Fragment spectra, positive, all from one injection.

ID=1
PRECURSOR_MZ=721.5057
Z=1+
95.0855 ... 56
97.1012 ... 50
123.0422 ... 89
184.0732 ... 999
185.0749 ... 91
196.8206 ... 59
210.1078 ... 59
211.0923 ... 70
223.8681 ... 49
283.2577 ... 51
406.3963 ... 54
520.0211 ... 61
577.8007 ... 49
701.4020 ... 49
By mass alone: 97.1012 C7H13+, 95.0855 C7H11+. No formula scored well. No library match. Elutes at 88.4 min.

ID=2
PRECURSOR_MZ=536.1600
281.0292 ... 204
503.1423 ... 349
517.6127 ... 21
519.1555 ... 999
Likely siloxane background ion. This scan alone may not settle the call. Estimated probability 0.93. Elutes at 89.3 min.

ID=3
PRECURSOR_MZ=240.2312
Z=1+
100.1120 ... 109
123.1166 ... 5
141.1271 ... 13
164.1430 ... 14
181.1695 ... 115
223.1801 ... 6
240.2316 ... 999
Ion formula probably C15H30NO+. Elutes at 89.3 min.

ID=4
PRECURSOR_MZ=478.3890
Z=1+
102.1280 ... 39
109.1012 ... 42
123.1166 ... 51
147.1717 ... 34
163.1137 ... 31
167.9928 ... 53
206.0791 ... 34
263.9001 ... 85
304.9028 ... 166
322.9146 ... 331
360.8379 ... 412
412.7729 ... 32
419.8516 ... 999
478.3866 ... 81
Ion formula probably C29H52NO4+. This scan alone may not settle the call. Much of the strong signal is not assigned to this ion. Elutes at 90.0 min.

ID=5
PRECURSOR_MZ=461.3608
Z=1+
95.0857 ... 75 C7H11+
109.1011 ... 100 C8H13+
123.0402 ... 42
123.1160 ... 64 C9H15+
142.8909 ... 44
149.0231 ... 999 C8H5O3+
181.0842 ... 101 C10H13O3+
195.0990 ... 66
255.1195 ... 179
269.1343 ... 109
313.1630 ... 54
329.1573 ... 79
340.7149 ... 37
461.3573 ... 199 precursor
C29H49O4+; most likely C29H48O4 as [M+H]+. No structure assigned. This scan alone may not settle the call. Estimated probability 0.74. Elutes at 89.4 min.
Candidates for C29H48O4 [M+H]+, with the chance of each: 9% 1-O-decyl 2-O-undecyl benzene-1,2-dicarboxylate, CCCCCCCCCCCOC(=O)c1ccccc1C(=O)OCCCCCCCCCC | 5% 2-henicosoxycarbonylbenzoic acid, CCCCCCCCCCCCCCCCCCCCCOC(=O)c1ccccc1C(=O)O | 86% none of these

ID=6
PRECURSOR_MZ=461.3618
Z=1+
106.8993 ... 66
109.1013 ... 97 C8H13+
111.1167 ... 59 C8H15+
123.0416 ... 86
123.1169 ... 75 C9H15+
149.0231 ... 999 C8H5O3+
181.0836 ... 105
195.0984 ... 90
197.0779 ... 67
255.1199 ... 197
269.1345 ... 133
313.1612 ... 56
329.1556 ... 63
461.3554 ... 269
Ion formula probably C29H49O4+. This scan alone may not settle the call. Estimated probability 0.72. Elutes at 88.4 min.
Candidates for C29H48O4 [M+H]+, with the chance of each: 13% 1-O-decyl 2-O-undecyl benzene-1,2-dicarboxylate, CCCCCCCCCCCOC(=O)c1ccccc1C(=O)OCCCCCCCCCC | 4% 1-O-decyl 2-O-(9-methyldecyl) benzene-1,2-dicarboxylate, CCCCCCCCCCOC(=O)c1ccccc1C(=O)OCCCCCCCCC(C)C | 3% 1-O-hexadecyl 2-O-(3-methylbutyl) benzene-1,2-dicarboxylate, CCCCCCCCCCCCCCCCOC(=O)c1ccccc1C(=O)OCCC(C)C | 80% none of these

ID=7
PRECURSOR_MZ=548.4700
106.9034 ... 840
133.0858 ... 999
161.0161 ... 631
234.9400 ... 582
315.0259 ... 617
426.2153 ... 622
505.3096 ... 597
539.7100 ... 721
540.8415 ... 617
Ion formula probably C34H62NO4+. This scan alone may not settle the call. Elutes at 90.0 min.

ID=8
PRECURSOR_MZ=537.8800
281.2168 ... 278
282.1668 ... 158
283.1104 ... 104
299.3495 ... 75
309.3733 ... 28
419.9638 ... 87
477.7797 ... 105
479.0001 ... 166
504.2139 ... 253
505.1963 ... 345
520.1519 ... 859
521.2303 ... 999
Likely inorganic or metal-containing ion. This scan alone may not settle the call. Estimated probability 0.78. Elutes at 89.2 min.

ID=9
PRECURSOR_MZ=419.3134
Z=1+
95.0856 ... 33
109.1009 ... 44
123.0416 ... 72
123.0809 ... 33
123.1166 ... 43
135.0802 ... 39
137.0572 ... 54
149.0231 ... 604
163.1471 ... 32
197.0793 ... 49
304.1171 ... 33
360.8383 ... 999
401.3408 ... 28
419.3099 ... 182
Ion formula probably C26H43O4+. This scan alone may not settle the call. Elutes at 89.3 min.

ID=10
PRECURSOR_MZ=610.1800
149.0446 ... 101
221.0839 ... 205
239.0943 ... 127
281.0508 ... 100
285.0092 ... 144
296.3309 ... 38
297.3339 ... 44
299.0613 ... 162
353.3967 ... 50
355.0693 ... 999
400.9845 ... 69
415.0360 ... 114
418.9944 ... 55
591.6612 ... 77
Likely siloxane background ion. This scan alone may not settle the call. Estimated probability 0.91. Elutes at 89.6 min.

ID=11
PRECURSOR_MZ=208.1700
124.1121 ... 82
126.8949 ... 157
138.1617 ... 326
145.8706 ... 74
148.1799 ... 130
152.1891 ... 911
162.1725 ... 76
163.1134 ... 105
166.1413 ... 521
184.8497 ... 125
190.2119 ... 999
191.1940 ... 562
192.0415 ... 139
Ion formula C13H22NO+; adduct and structure open. This scan alone may not settle the call. Elutes at 88.8 min.

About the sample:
Organism or sample type: Homo sapiens
Mass spectrometer: LTQ Orbitrap Velos
Treatment: icMERS-CoV infection
Material: primary lung fibroblasts
Time: 12 h
Method: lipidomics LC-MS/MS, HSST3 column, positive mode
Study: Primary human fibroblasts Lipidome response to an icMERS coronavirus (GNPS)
